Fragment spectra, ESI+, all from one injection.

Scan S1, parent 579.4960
579.4951 100 = C36H67O5+ precursor / 561.4872 45 = C36H65O4+ (loss of H2O) / 543.4760 6 = C36H63O3+ (loss of 2 H2O) /
525.4628 5 / 561.4518 3 / 377.3729 3 /
391.4017 2 / 185.1138 2 / 171.0999 2 /
419.3752 2
Call: Tentative composition C36H67O5+. A better scan would help confirm this. tR 186 s.

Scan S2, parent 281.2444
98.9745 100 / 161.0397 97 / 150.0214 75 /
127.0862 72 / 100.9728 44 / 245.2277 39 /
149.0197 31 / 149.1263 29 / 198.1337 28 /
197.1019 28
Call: Formula: undetermined. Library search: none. tR 189 s.

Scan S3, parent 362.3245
327.2895 100 = C20H39O3+ (loss of H2O + NH3) / 345.3000 57 = C20H41O4+ (loss of NH3) / 253.2527 25 = C17H33O+ /
362.3247 13 = C20H44NO4+ precursor / 271.2624 6 = C17H35O2+ (loss of C3H9NO2) / 95.0866 4 = C7H11+ /
57.0730 4 / 85.1021 4 / 71.0876 3
Call: Probably MG 17:0, C20H40O4, as [M+NH4]+. tR 190 s.

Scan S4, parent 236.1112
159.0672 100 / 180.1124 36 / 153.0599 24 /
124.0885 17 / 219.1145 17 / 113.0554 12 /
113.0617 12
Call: Ion formula C9H18NO6+; adduct and structure open. A better scan would help confirm this. tR 191 s.

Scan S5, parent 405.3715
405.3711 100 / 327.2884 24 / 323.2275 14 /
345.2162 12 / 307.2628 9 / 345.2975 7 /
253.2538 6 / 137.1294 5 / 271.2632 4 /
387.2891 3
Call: Tentative composition C27H49O2+. May be an in-source fragment. tR 192 s.

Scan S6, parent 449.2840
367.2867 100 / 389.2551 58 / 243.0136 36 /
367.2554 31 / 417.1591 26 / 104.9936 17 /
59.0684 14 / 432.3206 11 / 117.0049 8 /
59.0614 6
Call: Tentative composition C20H38N6NaO4+. tR 192 s.

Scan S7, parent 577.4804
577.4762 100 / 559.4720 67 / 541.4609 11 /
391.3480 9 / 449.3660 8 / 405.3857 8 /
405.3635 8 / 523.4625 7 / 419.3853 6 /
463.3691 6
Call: Mass differences fit H2O to 559.4720, 2 H2O to 541.4609. Formula: undetermined. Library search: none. tR 194 s.

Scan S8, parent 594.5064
559.4692 100 = C36H63O4+ (loss of H2O + NH3) / 577.4789 65 / 541.4614 13 = C36H61O3+ (loss of 2 H2O + NH3) /
405.3721 10 = C27H49O2+ / 419.3880 7 = C28H51O2+ / 523.4525 6 = C36H59O2+ (loss of H9NO3) /
391.3551 5 = C26H47O2+ / 279.2327 5 = C18H31O2+ / 364.1757 4 /
433.3616 4
Call: Likely formula C36H64O5 ([M+NH4]+, ion C36H68NO5+). tR 194 s.

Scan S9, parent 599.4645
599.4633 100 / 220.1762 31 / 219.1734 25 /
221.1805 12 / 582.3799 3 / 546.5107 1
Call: Tentative composition C36H64NaO5+. This ion alone may not settle the call. tR 194 s.

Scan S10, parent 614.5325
579.4924 100 / 281.2462 93 = C18H33O2+ / 597.5031 51 /
317.2677 47 = C18H37O4+ / 614.5306 44 = C36H72NO6+ precursor / 561.4874 38 = C36H65O4+ (loss of 2 H2O + NH3) /
299.2579 30 = C18H35O3+ / 263.2363 24 = C18H31O+ / 245.2251 16 = C18H29+ /
597.5516 8
Call: Likely formula C36H68O6 ([M+NH4]+, ion C36H72NO6+). tR 194 s.

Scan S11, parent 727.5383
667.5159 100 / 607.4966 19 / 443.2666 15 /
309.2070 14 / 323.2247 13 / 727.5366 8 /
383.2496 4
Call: Ranked ion formulas (unconfirmed): C40H76N2O7P+, score 0.20; C38H81O8P2+, score 0.15. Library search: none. tR 195 s.

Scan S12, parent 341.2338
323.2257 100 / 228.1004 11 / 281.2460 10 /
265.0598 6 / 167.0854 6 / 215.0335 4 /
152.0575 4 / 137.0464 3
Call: Likely calcium adduct ion: CaC18H37O3+. tR 196 s.

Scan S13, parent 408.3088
250.1776 100 / 149.0233 86 = C8H5O3+ / 221.1748 68 = C11H25O4+ /
408.3101 58 = C24H42NO4+ precursor / 391.2860 43 = C24H39O4+ (loss of NH3) / 266.1707 35 /
167.0343 18 = C8H7O4+ / 164.1080 16 = C10H14NO+ / 362.3031 16 /
81.0195 13
Call: Likely formula C24H38O4 ([M+NH4]+, ion C24H42NO4+). tR 196 s.
Possible structures for C24H38O4 [M+NH4]+ (probability): 0.30 Bis(2-ethylhexyl) terephthalate, CCCCC(CC)COC(=O)c1ccc(C(=O)OCC(CC)CCCC)cc1 | 0.09 bis(2-ethylhexyl) benzene-1,3-dicarboxylate, CCCCC(CC)COC(=O)c1cccc(C(=O)OCC(CC)CCCC)c1 | 0.06 dioctyl benzene-1,4-dicarboxylate, CCCCCCCCOC(=O)c1ccc(C(=O)OCCCCCCCC)cc1 | 0.04 bis(6-methylheptyl) benzene-1,3-dicarboxylate, CC(C)CCCCCOC(=O)c1cccc(C(=O)OCCCCCC(C)C)c1 | 0.04 dioctyl benzene-1,3-dicarboxylate, CCCCCCCCOC(=O)c1cccc(C(=O)OCCCCCCCC)c1 | 0.47 something else

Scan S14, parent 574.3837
574.3827 100 = C28H58NNaO7P+ precursor / 515.3137 40 = C25H49NaO7P+ (loss of C3H9N) / 557.4575 13 /
539.4408 5 / 104.1076 4 = C5H14NO+ / 515.3583 4 /
557.4774 3 / 369.3274 3 / 279.2563 3 /
277.2209 2
Call: Likely formula C28H58NO7P ([M+Na]+, ion C28H58NNaO7P+). tR 197 s.

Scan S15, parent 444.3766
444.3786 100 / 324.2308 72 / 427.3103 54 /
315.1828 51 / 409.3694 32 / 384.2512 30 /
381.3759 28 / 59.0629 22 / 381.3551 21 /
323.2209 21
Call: Formula: undetermined. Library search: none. tR 203 s.

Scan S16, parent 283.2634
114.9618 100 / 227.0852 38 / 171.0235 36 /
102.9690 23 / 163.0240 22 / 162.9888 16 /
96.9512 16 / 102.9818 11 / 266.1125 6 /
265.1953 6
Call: Tentative composition C18H35O2+. Much of the strong signal is not assigned to this ion. tR 204 s.

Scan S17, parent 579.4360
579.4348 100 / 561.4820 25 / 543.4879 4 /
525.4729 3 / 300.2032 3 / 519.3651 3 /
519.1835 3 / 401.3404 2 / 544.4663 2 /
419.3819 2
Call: Tentative composition C36H60NaO4+. This ion alone may not settle the call. tR 207 s.

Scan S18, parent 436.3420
436.3424 100 = C26H46NO4+ precursor / 149.0227 69 = C8H5O3+ / 391.2846 64 = C24H39O4+ (loss of C2H7N) /
167.0327 14 / 279.1594 8 = C16H23O4+ / 261.1536 6 /
419.3521 3 / 419.3227 2 / 213.9301 2
Call: Likely formula C26H42O4 ([M+NH4]+, ion C26H46NO4+). A better scan would help confirm this. tR 212 s.

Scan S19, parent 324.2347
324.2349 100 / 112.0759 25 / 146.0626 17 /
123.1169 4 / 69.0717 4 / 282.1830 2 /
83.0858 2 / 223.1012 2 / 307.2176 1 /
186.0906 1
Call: Ranked ion formulas (unconfirmed): C19H34NOS+, score 0.65. The first would be C19H33NOS as [M+H]+. Under C19H34NOS+: main product ions: 146.0626 C6H12NOS+, 123.1169 C9H15+, 112.0759 C6H10NO+, 83.0858 C6H11+. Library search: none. tR 214 s.

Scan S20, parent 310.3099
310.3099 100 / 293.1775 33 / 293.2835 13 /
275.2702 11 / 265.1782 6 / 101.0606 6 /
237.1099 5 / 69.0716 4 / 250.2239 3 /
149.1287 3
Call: Tentative composition C20H40NO+. tR 221 s.

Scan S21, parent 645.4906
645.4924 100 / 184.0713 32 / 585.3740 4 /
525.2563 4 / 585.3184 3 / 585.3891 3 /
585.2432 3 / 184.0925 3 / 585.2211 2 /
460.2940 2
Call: Tentative composition C35H70N2O6P+. A better scan would help confirm this. tR 223 s.

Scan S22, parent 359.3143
341.3042 100 = C21H41O3+ (loss of H2O) / 342.0925 47 / 267.2607 13 /
299.3224 10 / 85.1030 5 / 230.0357 4 /
341.3326 4 / 81.0673 4 / 299.3065 4 /
240.9880 4
Call: Probably MG 18:0, C21H42O4, as [M+H]+. A better scan would help confirm this. tR 224 s.

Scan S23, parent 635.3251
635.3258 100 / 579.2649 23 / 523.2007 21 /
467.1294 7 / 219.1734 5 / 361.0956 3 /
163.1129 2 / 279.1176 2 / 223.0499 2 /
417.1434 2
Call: Mass differences fit C4H8 to 579.2649. Small ions: 163.1129 C11H15O+. Formula: undetermined. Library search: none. tR 228 s.

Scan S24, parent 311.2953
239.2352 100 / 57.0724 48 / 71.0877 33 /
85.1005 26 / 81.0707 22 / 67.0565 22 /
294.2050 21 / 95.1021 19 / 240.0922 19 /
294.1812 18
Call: Small ions: 85.1005 C6H13+, 81.0707 C6H9+. Formula: undetermined. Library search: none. tR 237 s.

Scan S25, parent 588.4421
588.4499 100 = C32H62NO8+ precursor / 313.2356 90 = C18H33O4+ / 571.4217 43 = C32H59O8+ (loss of NH3) /
441.2821 10 / 129.0540 8 = C6H9O3+ / 201.1132 8 = C10H17O4+ /
101.0570 3
Call: Tentative composition C32H62NO8+. tR 239 s.

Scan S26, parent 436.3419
436.3419 100 = C26H46NO4+ precursor / 149.0237 67 = C8H5O3+ / 391.2797 58 /
279.1580 11 = C16H23O4+ / 167.0378 11 / 261.1698 7 /
113.1309 4 / 71.0894 4 / 261.1437 3 /
271.9654 3
Call: Tentative composition C26H46NO4+. The call may need more than this one scan. tR 242 s.

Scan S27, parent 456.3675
439.3440 100 = C26H47O5+ (loss of NH3) / 456.3682 42 = C26H50NO5+ precursor / 351.3211 22 /
351.3322 18 / 361.3245 12 / 111.1197 9 /
333.3121 8 / 315.3031 8 = C23H39+ / 421.3374 8 /
335.3308 7 = C23H43O+
Call: Likely formula C26H46O5 ([M+NH4]+, ion C26H50NO5+). A better scan would help confirm this. tR 243 s.
Possible structures for C26H46O5 [M+NH4]+ (probability): 0.41 CCCCCCCCCCCCCCCCCC=C1CC(CO)(COC(C)=O)OC1=O | 0.59 something else

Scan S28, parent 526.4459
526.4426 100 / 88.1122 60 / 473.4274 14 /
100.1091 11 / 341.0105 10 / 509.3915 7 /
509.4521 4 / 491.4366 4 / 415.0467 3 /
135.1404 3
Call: Small ions: 88.1122 C5H14N+. Ranked ion formulas (unconfirmed): C31H60NO5+, score 0.18. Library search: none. tR 243 s.

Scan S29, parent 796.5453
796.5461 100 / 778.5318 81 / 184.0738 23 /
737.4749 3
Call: Tentative composition C44H79NO9P+. A better scan would help confirm this. tR 244 s.

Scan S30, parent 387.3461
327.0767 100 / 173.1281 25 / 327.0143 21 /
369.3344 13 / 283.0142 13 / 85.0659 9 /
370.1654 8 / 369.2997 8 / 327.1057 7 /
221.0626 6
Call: Ion formula C23H47O4+; adduct and structure open. A better scan would help confirm this. Much of the strong signal is not assigned to this ion. tR 245 s.

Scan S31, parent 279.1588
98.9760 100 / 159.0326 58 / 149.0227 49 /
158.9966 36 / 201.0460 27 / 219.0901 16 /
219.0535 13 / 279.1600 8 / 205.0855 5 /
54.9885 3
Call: Likely calcium adduct ion: CaC10H27N2O4+. tR 249 s.

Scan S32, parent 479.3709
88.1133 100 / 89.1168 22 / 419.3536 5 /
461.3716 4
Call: Tentative composition C29H51O5+. The call may need more than this one scan. Much of the strong signal is not assigned to this ion. tR 252 s.

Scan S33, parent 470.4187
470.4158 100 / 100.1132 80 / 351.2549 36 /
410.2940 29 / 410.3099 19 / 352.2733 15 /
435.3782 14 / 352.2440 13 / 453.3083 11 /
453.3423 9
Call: Small ions: 100.1132 C6H14N+. Formula: undetermined. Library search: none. tR 255 s.

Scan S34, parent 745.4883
219.1739 100 = C15H23O+ / 745.4861 95 = C44H65N4O6+ precursor / 728.4554 17 /
163.1111 5 = C11H15O+ / 672.3984 3
Call: Tentatively CC(C)(C)c1cc(Cn2c(=O)n(Cc3cc(C(C)(C)C)c(O)c(C(C)(C)C)c3)c(=O)n(Cc3cc(C(C)(C)C)c(O)c(C(C)(C)C)c3)c2=O)ccc1O (C44H61N3O6, [M+NH4]+). tR 256 s.
Possible structures for C44H61N3O6 [M+NH4]+ (probability): 0.67 CC(C)(C)c1cc(Cn2c(=O)n(Cc3cc(C(C)(C)C)c(O)c(C(C)(C)C)c3)c(=O)n(Cc3cc(C(C)(C)C)c(O)c(C(C)(C)C)c3)c2=O)ccc1O | 0.33 something else

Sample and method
Source given for the study: Homo sapiens
Dataset: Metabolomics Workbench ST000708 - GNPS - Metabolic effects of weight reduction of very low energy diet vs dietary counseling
